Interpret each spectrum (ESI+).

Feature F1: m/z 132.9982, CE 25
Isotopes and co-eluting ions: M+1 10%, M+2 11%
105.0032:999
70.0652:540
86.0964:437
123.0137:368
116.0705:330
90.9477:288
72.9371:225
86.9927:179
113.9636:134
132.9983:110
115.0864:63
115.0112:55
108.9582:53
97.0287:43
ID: Mass differences fit CO to 105.0032, CH2O2 to 86.9927. No formula scored well. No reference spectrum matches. RT = 1.4 min

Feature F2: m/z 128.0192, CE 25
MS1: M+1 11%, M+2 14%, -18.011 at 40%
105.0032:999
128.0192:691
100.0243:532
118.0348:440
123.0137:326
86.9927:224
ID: Probably not a sample metabolite as such: magnesium adduct ion, MgC3H6NO3+. (p = 0.73). RT = 1.4 min

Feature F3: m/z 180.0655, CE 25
162.0761:999
108.0444:892 "C6H6NO+ (loss of C3H4O2)"
84.0444:661 "C4H6NO+ (loss of C5H4O2)"
152.0705:627 "C8H10NO2+ (loss of CO)"
72.0444:599 "C3H6NO+"
137.0821:483
134.0600:353 "C8H8NO+ (loss of CH2O2)"
60.0445:305 "C2H6NO+"
144.0654:255
180.0655:254 "C9H10NO3+ precursor"
95.0604:203
98.0599:191 "C5H8NO+ (loss of C4H2O2)"
85.0285:186 "C4H5O2+ (loss of C5H5NO)"
126.0549:172 "C6H8NO2+ (loss of C3H2O)"
106.0651:156 "C7H8N+ (loss of C2H2O3)"
96.0444:156 "C5H6NO+ (loss of C4H4O2)"
114.0547:119 "C5H8NO2+ (loss of C4H2O)"
80.0496:101 "C5H6N+"
69.0335:97 "C4H5O+"
68.0495:94 "C4H6N+"
70.0652:70
97.0285:66 "C5H5O2+ (loss of C4H5NO)"
ID: Best ion formula, uncertain: C9H10NO3+. A better scan would help confirm this. (p = 0.83) The spectrum may be mixed. RT = 1.5 min.
Ranked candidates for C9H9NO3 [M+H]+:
Adrenochrome, CN1CC(O)C2=CC(=O)C(=O)C=C21 (24%)
not listed (76%)

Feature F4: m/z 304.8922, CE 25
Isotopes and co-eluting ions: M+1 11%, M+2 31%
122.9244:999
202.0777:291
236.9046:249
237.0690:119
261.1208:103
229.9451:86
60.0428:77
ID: Likely inorganic or metal-containing ion. (p = 0.80). RT = 1.5 min

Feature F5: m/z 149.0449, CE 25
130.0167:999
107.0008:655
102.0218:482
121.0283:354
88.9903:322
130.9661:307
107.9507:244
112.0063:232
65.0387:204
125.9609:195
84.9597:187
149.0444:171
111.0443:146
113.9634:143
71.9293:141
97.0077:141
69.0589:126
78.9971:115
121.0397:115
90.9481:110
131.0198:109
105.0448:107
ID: Best ion formula, uncertain: C5H9O5+. This spectrum alone may not be enough to confirm it. Some main peaks are unassigned, so the spectrum may be mixed. The spectrum may be mixed. RT = 1.3 min

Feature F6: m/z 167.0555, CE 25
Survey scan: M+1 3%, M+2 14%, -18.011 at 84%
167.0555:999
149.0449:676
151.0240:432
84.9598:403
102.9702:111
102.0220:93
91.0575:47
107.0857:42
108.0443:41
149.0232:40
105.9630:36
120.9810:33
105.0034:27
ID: Likely siloxane background ion. (p = 0.95). RT = 1.3 min

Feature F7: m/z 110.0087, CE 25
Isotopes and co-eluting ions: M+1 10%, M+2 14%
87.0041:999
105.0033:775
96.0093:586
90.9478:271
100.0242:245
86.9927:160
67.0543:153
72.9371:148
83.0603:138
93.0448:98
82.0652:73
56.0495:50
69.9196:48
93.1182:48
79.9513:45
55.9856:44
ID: Probably not a sample metabolite as such: magnesium adduct ion, MgC3H4NO2+. A better scan would help confirm this. (p = 0.81). RT = 1.4 min

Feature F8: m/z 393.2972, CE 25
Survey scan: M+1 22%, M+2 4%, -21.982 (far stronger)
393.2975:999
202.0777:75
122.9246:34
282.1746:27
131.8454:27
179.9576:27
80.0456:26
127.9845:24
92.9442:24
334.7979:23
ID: Best ion formula, uncertain: C22H42NaO4+. RT = 1.5 min

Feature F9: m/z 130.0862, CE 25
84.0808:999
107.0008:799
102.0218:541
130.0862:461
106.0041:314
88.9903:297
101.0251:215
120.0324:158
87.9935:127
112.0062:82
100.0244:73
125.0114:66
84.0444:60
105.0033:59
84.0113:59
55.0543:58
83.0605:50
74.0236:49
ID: Ion C6H12NO2+, likely [M+H]+ of C6H11NO2; structure open. The spectrum may be mixed. RT = 1.4 min

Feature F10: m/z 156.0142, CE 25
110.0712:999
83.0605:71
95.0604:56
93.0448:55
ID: Probably not a sample metabolite as such: magnesium adduct ion, MgC4H6NO4+. (p = 0.60) The spectrum may be mixed. RT = 1.5 min

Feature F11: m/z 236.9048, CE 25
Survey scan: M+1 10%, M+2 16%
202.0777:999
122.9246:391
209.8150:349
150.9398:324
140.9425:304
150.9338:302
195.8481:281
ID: Likely inorganic or metal-containing ion. (p = 0.65). RT = 1.5 min

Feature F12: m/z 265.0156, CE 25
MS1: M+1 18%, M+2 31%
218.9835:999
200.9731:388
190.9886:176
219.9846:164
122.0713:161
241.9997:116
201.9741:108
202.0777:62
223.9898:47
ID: Likely metal adduct ion. (p = 0.66). RT = 1.4 min

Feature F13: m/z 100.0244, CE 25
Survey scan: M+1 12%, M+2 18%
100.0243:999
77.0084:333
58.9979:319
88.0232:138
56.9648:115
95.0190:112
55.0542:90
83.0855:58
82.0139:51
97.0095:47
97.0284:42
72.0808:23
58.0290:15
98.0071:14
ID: Probably not a sample metabolite as such: magnesium adduct ion, MgC2H6NO2+. (p = 0.66). RT = 1.4 min

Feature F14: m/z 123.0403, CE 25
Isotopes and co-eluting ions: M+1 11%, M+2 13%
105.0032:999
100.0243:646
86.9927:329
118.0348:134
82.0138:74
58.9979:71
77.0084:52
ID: Probably not a sample metabolite as such: magnesium adduct ion, MgC4H7N2O+. (p = 0.85). RT = 1.4 min

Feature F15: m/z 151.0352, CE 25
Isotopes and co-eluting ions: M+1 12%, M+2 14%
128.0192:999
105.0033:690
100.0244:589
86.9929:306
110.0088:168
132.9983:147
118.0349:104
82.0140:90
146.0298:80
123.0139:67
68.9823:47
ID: Probably not a sample metabolite as such: magnesium adduct ion, MgC5H7N2O2+. (p = 0.79). RT = 1.4 min

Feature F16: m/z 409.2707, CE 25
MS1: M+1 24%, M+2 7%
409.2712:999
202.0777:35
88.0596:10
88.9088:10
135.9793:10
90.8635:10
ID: Ion formula C22H42KO4+; adduct and structure open. This ion alone may not settle the call. RT = 1.5 min

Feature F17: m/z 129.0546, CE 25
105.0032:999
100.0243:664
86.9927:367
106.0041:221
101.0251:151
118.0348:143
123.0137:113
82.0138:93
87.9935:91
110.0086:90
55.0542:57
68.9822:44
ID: Best ion formula, uncertain: C6H9O3+. Some main peaks are unassigned, so the spectrum may be mixed. The spectrum may be mixed. RT = 1.4 min

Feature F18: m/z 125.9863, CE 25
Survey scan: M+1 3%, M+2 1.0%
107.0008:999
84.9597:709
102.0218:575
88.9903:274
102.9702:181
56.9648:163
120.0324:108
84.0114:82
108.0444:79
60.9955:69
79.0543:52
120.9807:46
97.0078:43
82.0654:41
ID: Probably not a sample metabolite as such: calcium adduct ion, CaC3H4NO2+. (p = 0.58). RT = 1.4 min

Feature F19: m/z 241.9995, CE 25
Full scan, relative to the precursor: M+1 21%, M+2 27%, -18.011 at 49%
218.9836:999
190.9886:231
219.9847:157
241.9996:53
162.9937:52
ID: Likely inorganic or metal-containing ion. (p = 0.80). RT = 1.4 min

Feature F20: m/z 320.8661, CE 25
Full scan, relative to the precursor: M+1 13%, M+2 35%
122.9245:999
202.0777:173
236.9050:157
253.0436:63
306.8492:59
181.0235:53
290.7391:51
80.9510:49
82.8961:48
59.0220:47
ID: Likely inorganic or metal-containing ion. (p = 0.80). RT = 1.5 min

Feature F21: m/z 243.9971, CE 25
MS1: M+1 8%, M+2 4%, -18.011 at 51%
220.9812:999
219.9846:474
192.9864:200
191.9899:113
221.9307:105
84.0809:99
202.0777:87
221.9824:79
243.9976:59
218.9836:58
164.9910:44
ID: Likely inorganic or metal-containing ion. (p = 0.80). RT = 1.4 min

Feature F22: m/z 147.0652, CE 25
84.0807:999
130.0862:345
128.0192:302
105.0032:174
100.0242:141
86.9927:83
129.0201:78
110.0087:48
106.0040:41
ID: By mass alone: 84.0807 C5H10N+. Possible markers: 84.0807 (lysine or pipecolate immonium). No formula scored well. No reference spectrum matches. The spectrum may be mixed. RT = 1.5 min

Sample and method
Organism: Homo sapiens
Acquired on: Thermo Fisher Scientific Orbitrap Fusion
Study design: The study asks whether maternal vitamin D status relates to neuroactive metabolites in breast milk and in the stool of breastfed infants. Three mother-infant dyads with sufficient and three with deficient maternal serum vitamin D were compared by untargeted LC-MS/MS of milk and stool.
Sample: material: infant stool; extract: methanol; clinical group: maternal vitamin D sufficient (25-D >45 ng/mL); chromatography: Reversed phase; Phenomenex Luna C18 (100 mm x 1 mm, 3-micron, 100 angstrom Pore); vitamin d status: High
Study: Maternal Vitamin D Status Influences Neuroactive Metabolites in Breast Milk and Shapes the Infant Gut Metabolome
